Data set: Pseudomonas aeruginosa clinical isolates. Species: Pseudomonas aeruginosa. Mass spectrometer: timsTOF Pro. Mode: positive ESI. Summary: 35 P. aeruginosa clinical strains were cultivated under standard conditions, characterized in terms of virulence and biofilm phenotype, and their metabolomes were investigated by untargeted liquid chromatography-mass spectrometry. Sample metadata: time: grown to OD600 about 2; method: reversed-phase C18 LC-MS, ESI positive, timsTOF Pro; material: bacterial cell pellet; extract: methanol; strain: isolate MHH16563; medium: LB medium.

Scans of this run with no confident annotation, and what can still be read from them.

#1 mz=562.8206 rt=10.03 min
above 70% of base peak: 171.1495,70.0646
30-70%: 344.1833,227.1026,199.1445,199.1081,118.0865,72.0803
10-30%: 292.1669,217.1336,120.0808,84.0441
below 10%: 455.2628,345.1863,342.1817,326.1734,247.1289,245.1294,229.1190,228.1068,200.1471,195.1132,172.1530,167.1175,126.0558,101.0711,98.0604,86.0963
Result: By mass alone: 171.1495 C9H19N2O+, 126.0558 C6H8NO2+, 120.0808 C8H10N+, 118.0865 C5H12NO2+, 98.0604 C5H8NO+, 86.0963 C5H12N+, 84.0441 C4H6NO+, 72.0803 C4H10N+.

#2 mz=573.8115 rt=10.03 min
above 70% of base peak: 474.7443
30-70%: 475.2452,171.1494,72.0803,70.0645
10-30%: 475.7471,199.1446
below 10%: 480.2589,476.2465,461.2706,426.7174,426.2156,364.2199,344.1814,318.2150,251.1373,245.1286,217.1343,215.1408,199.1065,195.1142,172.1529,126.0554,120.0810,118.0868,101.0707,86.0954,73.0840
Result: By mass alone: 171.1494 C9H19N2O+, 120.0810 C8H10N+, 72.0803 C4H10N+.

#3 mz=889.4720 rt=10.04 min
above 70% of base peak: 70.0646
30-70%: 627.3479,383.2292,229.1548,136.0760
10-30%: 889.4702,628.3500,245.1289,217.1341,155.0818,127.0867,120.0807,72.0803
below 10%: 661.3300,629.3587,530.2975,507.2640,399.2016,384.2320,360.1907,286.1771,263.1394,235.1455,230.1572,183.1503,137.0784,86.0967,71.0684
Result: By mass alone: 155.0818 C7H11N2O2+, 136.0760 C8H10NO+, 127.0867 C6H11N2O+, 120.0807 C8H10N+, 72.0803 C4H10N+.

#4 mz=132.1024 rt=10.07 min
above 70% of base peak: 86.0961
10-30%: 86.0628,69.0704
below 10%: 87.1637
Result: Fragments: 86.0961 C5H12N+, 69.0704 C5H9+. [M+H]+ of C6H13NO2; a weak lead is Isoleucine, CCC(C)C(N)C(=O)O or something close to it. Class: Carboxylic acids and derivatives.
Chance of each structure for C6H13NO2 [M+H]+: Isoleucine, CCC(C)C(N)C(=O)O (0.26); Leucine, CC(C)CC(N)C(=O)O (0.09); Norleucine, CCCCC(N)C(=O)O (0.03); other (0.62)

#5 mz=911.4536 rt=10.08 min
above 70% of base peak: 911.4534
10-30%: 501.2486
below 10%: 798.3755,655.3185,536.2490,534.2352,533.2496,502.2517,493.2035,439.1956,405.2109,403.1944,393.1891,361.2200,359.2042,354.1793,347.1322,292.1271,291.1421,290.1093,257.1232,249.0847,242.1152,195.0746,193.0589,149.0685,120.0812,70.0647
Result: By mass alone: 120.0812 C8H10N+, 70.0647 C4H8N+.

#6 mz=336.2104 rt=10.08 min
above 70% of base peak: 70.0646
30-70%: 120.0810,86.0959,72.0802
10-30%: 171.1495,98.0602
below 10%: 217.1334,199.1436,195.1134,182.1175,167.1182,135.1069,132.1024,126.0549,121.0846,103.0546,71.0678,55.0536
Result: By mass alone: 171.1495 C9H19N2O+, 167.1182 C9H15N2O+, 132.1024 C6H14NO2+, 126.0549 C6H8NO2+, 120.0810 C8H10N+, 98.0602 C5H8NO+, 86.0959 C5H12N+, 70.0646 C4H8N+.

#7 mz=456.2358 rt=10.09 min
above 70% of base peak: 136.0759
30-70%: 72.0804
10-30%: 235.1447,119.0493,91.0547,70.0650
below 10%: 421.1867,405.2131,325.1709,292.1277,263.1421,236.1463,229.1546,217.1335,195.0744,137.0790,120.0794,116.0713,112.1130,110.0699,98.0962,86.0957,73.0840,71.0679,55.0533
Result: By mass alone: 136.0759 C8H10NO+, 91.0547 C7H7+, 72.0804 C4H10N+, 70.0650 C4H8N+.

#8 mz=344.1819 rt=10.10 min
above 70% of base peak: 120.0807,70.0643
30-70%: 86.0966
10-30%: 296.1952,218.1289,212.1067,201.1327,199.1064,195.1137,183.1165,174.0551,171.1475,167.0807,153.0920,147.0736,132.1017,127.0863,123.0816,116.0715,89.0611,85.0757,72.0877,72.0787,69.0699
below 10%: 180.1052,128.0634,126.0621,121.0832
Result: Main product ions: 120.0807 C8H10N+, 70.0643 C4H8N+. Tentative composition C15H26N3O6+.
Chance of each structure for C15H25N3O6 [M+H]+: Pro-Asp-Ile, CCC(C)C(NC(=O)C(CC(=O)O)NC(=O)C1CCCN1)C(=O)O (0.38); other (0.62)

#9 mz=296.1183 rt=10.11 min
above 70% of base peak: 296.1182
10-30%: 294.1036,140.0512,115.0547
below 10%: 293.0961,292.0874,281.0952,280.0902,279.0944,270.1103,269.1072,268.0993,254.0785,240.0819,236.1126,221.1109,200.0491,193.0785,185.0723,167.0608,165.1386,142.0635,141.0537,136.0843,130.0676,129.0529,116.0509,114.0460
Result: Main product ions: 269.1072 C19H13N2+, 115.0547 C9H7+. C20H14N3+; most likely C20H13N3 as [M+H]+. No structure assigned.

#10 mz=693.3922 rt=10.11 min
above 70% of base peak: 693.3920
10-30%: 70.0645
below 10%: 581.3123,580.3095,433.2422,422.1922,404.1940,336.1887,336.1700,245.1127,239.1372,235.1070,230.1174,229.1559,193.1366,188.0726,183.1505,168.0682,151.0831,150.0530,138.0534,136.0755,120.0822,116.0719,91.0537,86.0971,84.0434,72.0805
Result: By mass alone: 86.0971 C5H12N+, 72.0805 C4H10N+.

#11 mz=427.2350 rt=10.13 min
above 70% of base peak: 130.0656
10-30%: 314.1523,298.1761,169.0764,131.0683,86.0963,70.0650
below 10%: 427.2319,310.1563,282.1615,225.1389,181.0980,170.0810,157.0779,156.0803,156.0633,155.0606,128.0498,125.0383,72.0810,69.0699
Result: Tentative composition C23H31N4O4+.

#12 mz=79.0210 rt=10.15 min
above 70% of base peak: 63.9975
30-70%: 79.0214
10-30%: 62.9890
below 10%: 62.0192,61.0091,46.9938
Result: Likely Dimethyl sulfoxide, C[S+](C)[O-] (C2H6OS, [M+H]+).
Chance of each structure for C2H6OS [M+H]+: Dimethyl sulfoxide, C[S+](C)[O-] (0.78); other (0.22)

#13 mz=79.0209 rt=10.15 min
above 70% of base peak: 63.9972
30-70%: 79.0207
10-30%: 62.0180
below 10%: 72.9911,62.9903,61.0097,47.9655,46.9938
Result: Likely Dimethyl sulfoxide, C[S+](C)[O-] (C2H6OS, [M+H]+).
Chance of each structure for C2H6OS [M+H]+: Dimethyl sulfoxide, C[S+](C)[O-] (0.78); other (0.22)

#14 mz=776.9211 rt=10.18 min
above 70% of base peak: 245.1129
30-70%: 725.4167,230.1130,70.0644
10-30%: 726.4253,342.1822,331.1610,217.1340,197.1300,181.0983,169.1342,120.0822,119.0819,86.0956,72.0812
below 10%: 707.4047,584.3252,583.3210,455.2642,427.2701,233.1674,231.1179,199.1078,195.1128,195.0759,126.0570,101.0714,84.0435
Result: By mass alone: 169.1342 C9H17N2O+, 119.0819 C4H11N2O2+, 101.0714 C4H9N2O+, 72.0812 C4H10N+.

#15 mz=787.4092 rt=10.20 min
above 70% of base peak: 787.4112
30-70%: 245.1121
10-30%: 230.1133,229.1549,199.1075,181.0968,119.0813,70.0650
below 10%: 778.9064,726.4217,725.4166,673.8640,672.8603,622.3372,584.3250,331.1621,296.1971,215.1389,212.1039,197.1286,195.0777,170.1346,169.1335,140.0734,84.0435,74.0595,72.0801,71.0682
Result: By mass alone: 119.0813 C4H11N2O2+, 70.0650 C4H8N+.

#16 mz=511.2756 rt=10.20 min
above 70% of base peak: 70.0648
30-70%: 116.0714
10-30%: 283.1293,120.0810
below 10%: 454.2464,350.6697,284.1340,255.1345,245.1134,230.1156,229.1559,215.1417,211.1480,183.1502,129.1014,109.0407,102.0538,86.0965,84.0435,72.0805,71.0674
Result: C24H39N4O8+; most likely C24H38N4O8 as [M+H]+. No structure assigned. This scan alone may not settle the call.

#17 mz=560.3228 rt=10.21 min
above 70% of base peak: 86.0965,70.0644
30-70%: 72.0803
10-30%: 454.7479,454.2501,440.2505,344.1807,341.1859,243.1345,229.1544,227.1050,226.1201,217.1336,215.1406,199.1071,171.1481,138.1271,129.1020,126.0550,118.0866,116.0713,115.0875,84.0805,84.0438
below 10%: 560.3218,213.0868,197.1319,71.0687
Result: By mass alone: 126.0550 C6H8NO2+, 118.0866 C5H12NO2+, 116.0713 C5H10NO2+, 86.0965 C5H12N+, 84.0805 C5H10N+, 72.0803 C4H10N+.

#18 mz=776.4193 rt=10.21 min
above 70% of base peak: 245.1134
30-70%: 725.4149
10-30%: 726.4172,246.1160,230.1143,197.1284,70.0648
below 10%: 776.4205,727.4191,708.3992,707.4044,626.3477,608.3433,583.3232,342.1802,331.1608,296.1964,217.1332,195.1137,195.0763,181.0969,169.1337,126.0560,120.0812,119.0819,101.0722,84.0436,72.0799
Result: Fragment formulas: 626.3477 C35H44N7O4+, 245.1134 C10H17N2O5+, 197.1284 C10H17N2O2+, 169.1337 C9H17N2O+, 119.0819 C4H11N2O2+, 70.0648 C4H8N+. Tentative composition C37H58N7O11+.

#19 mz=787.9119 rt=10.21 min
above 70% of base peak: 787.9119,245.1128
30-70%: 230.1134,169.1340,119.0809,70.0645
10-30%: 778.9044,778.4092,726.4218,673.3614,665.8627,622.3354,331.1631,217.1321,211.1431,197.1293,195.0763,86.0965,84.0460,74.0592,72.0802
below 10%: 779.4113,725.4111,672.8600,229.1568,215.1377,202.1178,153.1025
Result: By mass alone: 169.1340 C9H17N2O+, 153.1025 C8H13N2O+, 86.0965 C5H12N+.
